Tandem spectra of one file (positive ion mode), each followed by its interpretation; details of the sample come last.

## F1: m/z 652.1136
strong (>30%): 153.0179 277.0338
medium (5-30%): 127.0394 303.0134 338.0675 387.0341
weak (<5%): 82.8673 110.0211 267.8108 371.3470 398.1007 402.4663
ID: Ion C27H26NO18+, likely [M+NH4]+ of C27H22O18; structure open. Class: Tannins. Observed at 218 s.
Chance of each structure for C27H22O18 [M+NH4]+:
- 0.10 Strictinin, O=C(OC1OC2COC(=O)c3cc(O)c(O)c(O)c3-c3c(cc(O)c(O)c3O)C(=O)OC2C(O)C1O)c1cc(O)c(O)c(O)c1
- 0.05 sanguiin h4, O=C(OC1OC(CO)C(O)C2OC(=O)c3cc(O)c(O)c(O)c3-c3c(cc(O)c(O)c3O)C(=O)OC12)c1cc(O)c(O)c(O)c1
- 0.04 O=C(OC1C(O)OC2COC(=O)c3cc(O)c(O)c(O)c3-c3c(cc(O)c(O)c3O)C(=O)OC2C1O)c1cc(O)c(O)c(O)c1
- 0.04 Hippomannin A, O=CC(OC(=O)c1cc(O)c(O)c(O)c1)C(O)C1OC(=O)c2cc(O)c(O)c(O)c2-c2c(cc(O)c(O)c2O)C(=O)OCC1O
- 0.77 not listed
Fragment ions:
- 127.0394 = C6H7O3+
- 153.0179 = C7H5O4+
- 277.0338 = C13H9O7+
- 338.0675 = C18H12NO6+
- 387.0341 = C18H11O10+

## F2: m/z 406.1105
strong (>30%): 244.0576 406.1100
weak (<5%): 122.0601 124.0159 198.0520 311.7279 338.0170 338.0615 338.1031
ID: Ion formula probably C17H21NNaO9+. Another ion of the same compound would help confirm this. Observed at 224 s.
Fragment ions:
- 198.0520 = C10H9NNaO2+
- 244.0576 = C11H11NNaO4+ (C6H10O5 lost)
- 406.1100 = C17H21NNaO9+ precursor

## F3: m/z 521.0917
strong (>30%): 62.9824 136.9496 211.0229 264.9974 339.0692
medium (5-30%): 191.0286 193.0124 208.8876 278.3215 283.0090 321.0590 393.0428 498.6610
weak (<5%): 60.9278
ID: Composition C23H21O14+; not identified further. This scan alone may not settle the call. Observed at 232 s.

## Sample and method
Sample origin: Medinilla magnifica
Instrument: Orbitrap Fusion
Material: flower
Setting: botanical garden, adult live plants
Title: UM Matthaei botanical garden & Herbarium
Tags: Plant peptides
